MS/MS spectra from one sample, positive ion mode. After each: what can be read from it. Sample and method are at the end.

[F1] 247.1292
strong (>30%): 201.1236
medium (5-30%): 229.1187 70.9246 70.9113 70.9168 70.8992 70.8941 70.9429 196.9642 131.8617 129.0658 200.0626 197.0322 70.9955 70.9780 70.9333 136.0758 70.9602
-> Ion formula probably C10H19N2O5+. This scan alone may not settle the call. Much of the strong signal is not assigned to this ion. Elutes at 207 s.

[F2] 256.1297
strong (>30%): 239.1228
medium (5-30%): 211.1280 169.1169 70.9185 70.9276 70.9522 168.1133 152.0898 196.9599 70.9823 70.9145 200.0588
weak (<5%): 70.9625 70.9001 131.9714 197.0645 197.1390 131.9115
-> Ion formula C11H18N3O4+; adduct and structure open. This scan alone may not settle the call. Much of the strong signal is not assigned to this ion. Elutes at 217 s.

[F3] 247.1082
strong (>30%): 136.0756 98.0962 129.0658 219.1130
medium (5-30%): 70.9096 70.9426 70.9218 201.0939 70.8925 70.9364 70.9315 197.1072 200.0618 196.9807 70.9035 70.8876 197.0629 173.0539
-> Ion formula probably C13H15N2O3+. This scan alone may not settle the call. Much of the strong signal is not assigned to this ion. Elutes at 309 s.

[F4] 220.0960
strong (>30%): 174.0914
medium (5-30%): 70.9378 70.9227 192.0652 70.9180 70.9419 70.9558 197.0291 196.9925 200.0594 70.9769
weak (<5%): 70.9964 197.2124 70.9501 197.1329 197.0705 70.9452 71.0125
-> Ion formula C12H14NO3+; adduct and structure open. This scan alone may not settle the call. (p = 0.98). Elutes at 301 s.
Peak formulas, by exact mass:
  71.0125: C3H3O2+
  174.0914: C11H12NO+
  192.0652: C10H10NO3+

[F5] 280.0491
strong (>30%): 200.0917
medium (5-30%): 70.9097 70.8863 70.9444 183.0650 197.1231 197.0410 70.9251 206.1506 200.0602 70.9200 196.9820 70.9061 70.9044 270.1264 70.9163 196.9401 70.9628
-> Likely inorganic or metal-containing ion. (p = 0.65). Elutes at 268 s.

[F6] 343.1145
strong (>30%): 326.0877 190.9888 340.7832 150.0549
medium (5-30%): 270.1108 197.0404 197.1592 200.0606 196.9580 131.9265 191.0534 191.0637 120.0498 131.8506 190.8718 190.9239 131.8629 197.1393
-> Ion formula probably C14H19N2O8+. This scan alone may not settle the call. Elutes at 234 s.

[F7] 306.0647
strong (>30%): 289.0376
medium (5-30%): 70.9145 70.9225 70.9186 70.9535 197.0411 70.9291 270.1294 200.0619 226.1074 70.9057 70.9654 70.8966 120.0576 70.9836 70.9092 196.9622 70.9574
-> Likely inorganic or metal-containing ion. (p = 0.65). Elutes at 308 s.

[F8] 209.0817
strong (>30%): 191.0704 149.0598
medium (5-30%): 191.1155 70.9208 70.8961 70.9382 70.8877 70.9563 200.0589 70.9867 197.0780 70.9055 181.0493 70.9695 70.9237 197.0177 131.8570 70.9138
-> Precursor loses H2O to 191.0704, C2H4O2 to 149.0598. Elutes at 283 s.

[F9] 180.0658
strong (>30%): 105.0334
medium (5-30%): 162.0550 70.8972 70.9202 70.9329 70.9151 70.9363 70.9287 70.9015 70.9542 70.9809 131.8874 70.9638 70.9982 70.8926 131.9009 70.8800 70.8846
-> [M+H]+ of C9H9NO3; probably Hippuric acid, O=C(O)CNC(=O)c1ccccc1 or a near isomer. Likely class: Benzene and substituted derivatives. (p = 0.70). Elutes at 191 s.
Possible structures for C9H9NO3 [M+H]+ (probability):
  Hippuric acid, O=C(O)CNC(=O)c1ccccc1 (36%)
  other (64%)
Peak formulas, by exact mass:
  105.0334: C7H5O+
  162.0550: C9H8NO2+

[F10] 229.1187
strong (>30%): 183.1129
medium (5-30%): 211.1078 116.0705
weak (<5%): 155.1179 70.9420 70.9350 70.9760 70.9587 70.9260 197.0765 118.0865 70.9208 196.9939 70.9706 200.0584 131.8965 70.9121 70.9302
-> C10H17N2O4+; most likely C10H16N2O4 as [M+H]+. No structure assigned. This scan alone may not settle the call. (p = 0.72). Elutes at 235 s.
Peak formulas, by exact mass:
  116.0705: C5H10NO2+
  155.1179: C8H15N2O+
  183.1129: C9H15N2O2+
  211.1078: C10H15N2O3+

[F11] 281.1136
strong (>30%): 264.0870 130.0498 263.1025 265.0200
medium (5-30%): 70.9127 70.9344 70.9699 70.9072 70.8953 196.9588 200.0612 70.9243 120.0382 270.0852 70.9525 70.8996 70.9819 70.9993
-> C13H17N2O5+; most likely C13H16N2O5 as [M+H]+. No structure assigned. Likely class: Carboxylic acids and derivatives. This scan alone may not settle the call. (p = 0.82). Elutes at 219 s.
Peak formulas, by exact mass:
  130.0498: C5H8NO3+
  263.1025: C13H15N2O4+
  264.0870: C13H14NO5+

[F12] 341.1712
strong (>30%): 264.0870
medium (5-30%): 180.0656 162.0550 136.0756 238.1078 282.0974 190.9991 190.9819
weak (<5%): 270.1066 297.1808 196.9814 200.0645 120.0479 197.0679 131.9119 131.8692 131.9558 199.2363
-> C16H25N2O6+; most likely C16H24N2O6 as [M+H]+. No structure assigned. Elutes at 297 s.

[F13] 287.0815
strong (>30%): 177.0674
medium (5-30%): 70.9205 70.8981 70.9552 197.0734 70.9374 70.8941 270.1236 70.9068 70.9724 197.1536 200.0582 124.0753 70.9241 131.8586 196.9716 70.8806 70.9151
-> Not annotated. Elutes at 284 s.

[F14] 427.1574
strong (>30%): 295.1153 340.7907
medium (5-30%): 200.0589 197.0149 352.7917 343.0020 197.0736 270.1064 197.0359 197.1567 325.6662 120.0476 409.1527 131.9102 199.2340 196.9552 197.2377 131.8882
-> Ion formula probably C18H28NaO10+. Elutes at 283 s.

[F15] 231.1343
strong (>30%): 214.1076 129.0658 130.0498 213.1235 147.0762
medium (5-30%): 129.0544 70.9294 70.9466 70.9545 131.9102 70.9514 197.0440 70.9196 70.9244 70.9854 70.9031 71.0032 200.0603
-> C10H19N2O4+; most likely C10H18N2O4 as [M+H]+. No structure assigned. Likely class: Carboxylic acids and derivatives. This scan alone may not settle the call. (p = 0.88). Elutes at 231 s.
Peak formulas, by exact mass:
  129.0544: C6H9O3+
  129.0658: C5H9N2O2+
  130.0498: C5H8NO3+
  147.0762: C5H11N2O3+
  213.1235: C10H17N2O3+
  214.1076: C10H16NO4+

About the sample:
Organism: Homo sapiens
Mass spectrometer: LTQ Orbitrap
Study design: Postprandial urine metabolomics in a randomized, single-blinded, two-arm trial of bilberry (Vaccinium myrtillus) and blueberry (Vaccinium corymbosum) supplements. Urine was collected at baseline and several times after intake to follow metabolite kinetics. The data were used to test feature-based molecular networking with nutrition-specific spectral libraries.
Sample: treatment: bilberry (Vaccinium myrtillus) supplement; method: positive ionization, DDA, LTQ Orbitrap; material: urine; time: 0 min
Dataset: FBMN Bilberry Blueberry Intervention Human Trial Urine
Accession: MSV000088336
